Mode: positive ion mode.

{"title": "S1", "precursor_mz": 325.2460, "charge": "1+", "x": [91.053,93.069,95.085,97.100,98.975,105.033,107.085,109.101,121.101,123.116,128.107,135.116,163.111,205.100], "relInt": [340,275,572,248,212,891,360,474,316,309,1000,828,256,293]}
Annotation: Ion formula probably C18H33N2O3+. A better scan would help confirm this. RT = 15.8 min.
Fragment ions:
91.053: C7H7+
93.069: C7H9+
95.085: C7H11+
97.100: C7H13+
105.033: C7H5O+
107.085: C8H11+
109.101: C8H13+
121.101: C9H13+
123.116: C9H15+
128.107: C7H14NO+
135.116: C10H15+
163.111: C11H15O+

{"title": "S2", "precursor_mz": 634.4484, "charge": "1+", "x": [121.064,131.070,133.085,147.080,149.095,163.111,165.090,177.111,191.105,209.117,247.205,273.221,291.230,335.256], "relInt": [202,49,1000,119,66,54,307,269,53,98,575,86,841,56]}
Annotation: Tentatively Nonoxynol-9, CCCCCCCCCc1ccc(OCCOCCOCCOCCOCCOCCOCCOCCOCCO)cc1 (C33H60O10, [M+NH4]+). RT = 15.9 min.
Possible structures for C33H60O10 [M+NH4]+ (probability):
Nonoxynol-9, CCCCCCCCCc1ccc(OCCOCCOCCOCCOCCOCCOCCOCCOCCO)cc1 (52%)
CCC(C)CCC(CC)c1ccc(OCCOCCOCCOCCOCCOCCOCCOCCOCCO)cc1 (7%)
CCC(C)CC(C)(CC)c1ccc(OCCOCCOCCOCCOCCOCCOCCOCCOCCO)cc1 (6%)
CCCCCCC(C)(C)c1ccc(OCCOCCOCCOCCOCCOCCOCCOCCOCCO)cc1 (5%)
something else (30%)
Fragment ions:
121.064: C8H9O+
131.070: C6H11O3+
133.085: C6H13O3+
147.080: C10H11O+
149.095: C10H13O+
163.111: C11H15O+
165.090: C10H13O2+
177.111: C8H17O4+
191.105: C12H15O2+
209.117: C12H17O3+
247.205: C17H27O+
273.221: C19H29O+
291.230: C19H31O2+
335.256: C21H35O3+

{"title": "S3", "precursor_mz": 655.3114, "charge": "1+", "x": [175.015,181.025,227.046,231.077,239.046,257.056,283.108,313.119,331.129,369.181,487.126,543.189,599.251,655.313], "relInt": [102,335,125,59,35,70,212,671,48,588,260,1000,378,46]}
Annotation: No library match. Formula candidates: C33H53O9P2+, score 0.30; C40H44N2NaO5+, score 0.23. Precursor loses C4H8 to 599.251. RT = 15.9 min

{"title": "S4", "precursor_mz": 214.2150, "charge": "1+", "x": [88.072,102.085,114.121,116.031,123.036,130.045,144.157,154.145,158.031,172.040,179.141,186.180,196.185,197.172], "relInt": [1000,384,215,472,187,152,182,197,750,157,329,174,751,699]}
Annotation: Ion formula probably C13H28NO+. Some main peaks are unassigned, so the spectrum may be mixed. RT = 16.0 min

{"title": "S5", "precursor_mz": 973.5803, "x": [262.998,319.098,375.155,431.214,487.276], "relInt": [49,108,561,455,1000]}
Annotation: Ion formula probably C58H87O8P2+. A better scan would help confirm this. RT = 16.0 min

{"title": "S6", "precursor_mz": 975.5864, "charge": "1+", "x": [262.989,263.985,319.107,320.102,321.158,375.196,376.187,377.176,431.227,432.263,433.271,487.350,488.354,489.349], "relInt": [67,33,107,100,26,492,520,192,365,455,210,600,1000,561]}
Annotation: Ion formula probably C58H87O8P2+. What was isolated is the M+2 isotope of that ion. RT = 16.1 min

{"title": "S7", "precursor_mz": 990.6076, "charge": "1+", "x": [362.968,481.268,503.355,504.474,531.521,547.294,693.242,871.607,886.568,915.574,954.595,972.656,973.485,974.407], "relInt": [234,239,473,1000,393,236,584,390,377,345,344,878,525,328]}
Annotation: Ion formula probably C58H90NO8P2+. Another ion of the same compound would help confirm this. RT = 16.2 min

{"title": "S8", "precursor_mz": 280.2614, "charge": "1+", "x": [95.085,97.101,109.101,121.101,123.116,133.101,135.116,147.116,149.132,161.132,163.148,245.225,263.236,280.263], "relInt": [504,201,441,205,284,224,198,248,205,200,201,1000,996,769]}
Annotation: Likely formula C18H33NO ([M+H]+, ion C18H34NO+). RT = 16.2 min.
Fragment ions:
95.085: C7H11+
97.101: C7H13+
109.101: C8H13+
121.101: C9H13+
123.116: C9H15+
133.101: C10H13+
135.116: C10H15+
147.116: C11H15+
149.132: C11H17+
163.148: C12H19+
245.225: C18H29+ (H2O + NH3 lost)
263.236: C18H31O+ (NH3 lost)
280.263: C18H34NO+ (precursor)

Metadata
Species: Homo sapiens
Mass spectrometer: LTQ Orbitrap Velos
Sample metadata: method: lipidomics, positive mode; treatment: icMERS-CoV infection; time: 3 hours; material: Calu-3 2B4 cells
Title: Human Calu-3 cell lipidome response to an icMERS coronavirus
